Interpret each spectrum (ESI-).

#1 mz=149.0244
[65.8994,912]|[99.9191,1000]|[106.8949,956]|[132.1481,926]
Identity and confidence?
Composition C8H5O3-; not identified further. Some main peaks are unassigned, so the spectrum may be mixed.

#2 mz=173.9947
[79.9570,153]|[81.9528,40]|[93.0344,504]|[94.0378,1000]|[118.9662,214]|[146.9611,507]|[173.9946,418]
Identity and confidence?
Precursor loses SO3 to 94.0378.

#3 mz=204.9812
[125.0243,1000] "C6H5O3- (loss of SO3)"|[125.8728,67]|[204.9812,116] "C6H5O6S- (precursor)"
What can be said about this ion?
C6H5O6S-; most likely C6H6O6S as [M-H]-. No structure assigned. Estimated probability 0.75.

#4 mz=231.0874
[59.0133,317] "C2H3O2-"|[71.0497,112] "C4H7O-"|[72.9563,31]|[84.9729,34]|[96.9599,35]|[99.0454,39]|[107.0501,243] "C7H7O-"|[109.0657,1000] "C7H9O-"|[115.0398,201] "C5H7O3-"|[116.9283,104]|[150.0553,261]|[150.0837,36]|[150.0974,36]|[151.0596,900]|[153.0554,419] "C8H9O3- (loss of C2H6O3)"|[157.9305,34]|[169.0863,308] "C9H13O3- (loss of CH2O3)"|[171.0667,70] "C8H11O4- (loss of C2H4O2)"|[175.0514,261]|[187.9414,35]|[231.0867,414] "C10H15O6- (precursor)"
Best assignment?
C10H15O6-; most likely C10H16O6 as [M-H]-. No structure assigned. Estimated probability 0.84.

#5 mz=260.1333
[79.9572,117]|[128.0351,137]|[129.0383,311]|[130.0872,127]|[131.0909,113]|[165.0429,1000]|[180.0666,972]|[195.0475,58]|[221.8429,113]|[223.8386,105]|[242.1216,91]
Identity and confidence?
Precursor loses C5H7NO3 to 131.0909.

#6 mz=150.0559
[107.0376,1000] "C6H5NO-•"|[108.0454,73] "C6H6NO- (loss of C2H2O)"|[150.0560,815] "C8H8NO2- (precursor)"
Identity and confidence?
Likely Acetaminophen, CC(=O)Nc1ccc(O)cc1 (C8H9NO2, [M-H]-). Estimated probability 0.87.
Candidates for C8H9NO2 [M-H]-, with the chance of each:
  Acetaminophen, CC(=O)Nc1ccc(O)cc1 0.87
  5-(2-oxopropyl)-1H-pyridin-2-one, CC(=O)Cc1ccc(=O)[nH]c1 0.05
  not listed 0.08

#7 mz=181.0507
[70.0560,31]|[72.9928,444] "C2HO3-"|[93.0346,48] "C6H5O- (loss of C3H4O3)"|[107.0502,103] "C7H7O- (loss of C2H2O3)"|[119.0502,644] "C8H7O- (loss of CH2O3)"|[121.0294,41] "C7H5O2- (loss of C2H4O2)"|[134.0373,427] "C8H6O2-•"|[135.0453,1000] "C8H7O2- (loss of CH2O2)"|[163.0400,653] "C9H7O3- (loss of H2O)"|[181.0505,405] "C9H9O4- (precursor)"
What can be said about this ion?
Ion formula probably C9H9O4-. The call may need more than this one scan. Estimated probability 0.80.

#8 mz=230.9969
[50.9668,32]|[59.0134,109] "C2H3O2-"|[83.0502,40] "C5H7O-"|[107.0502,1000] "C7H7O-"|[128.9395,84]|[134.9564,31]|[150.0556,33]|[151.0398,229] "C8H7O3- (loss of SO3)"|[151.0595,186]|[165.8210,33]|[169.0865,46]|[172.9909,47] "C6H5O4S- (loss of C2H2O2)"|[189.8992,30]|[208.9511,37]|[209.0030,33]
Best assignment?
C8H7O6S-; most likely C8H8O6S as [M-H]-. No structure assigned. Estimated probability 0.81.
